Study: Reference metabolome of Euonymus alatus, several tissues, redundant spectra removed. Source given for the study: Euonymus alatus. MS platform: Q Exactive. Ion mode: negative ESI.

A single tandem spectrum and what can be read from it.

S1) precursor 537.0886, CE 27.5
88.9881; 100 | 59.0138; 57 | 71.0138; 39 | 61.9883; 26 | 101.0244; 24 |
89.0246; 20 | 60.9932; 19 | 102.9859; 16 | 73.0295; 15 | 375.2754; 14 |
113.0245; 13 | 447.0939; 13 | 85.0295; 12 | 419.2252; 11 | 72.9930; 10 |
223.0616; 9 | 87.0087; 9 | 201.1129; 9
Ion formula probably C23H21O15-. (p = 0.81).
Peaks:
- 447.0939 C21H19O11-
- 223.0616 C11H11O5-
- 113.0245 C5H5O3-
- 101.0244 C4H5O3-
- 89.0246 C3H5O3-
- 88.9881 C2HO4-
- 87.0087 C3H3O3-
- 85.0295 C4H5O2-
- 73.0295 C3H5O2-
- 72.9930 C2HO3-
- 71.0138 C3H3O2-
- 60.9932 CHO3-
- 59.0138 C2H3O2-
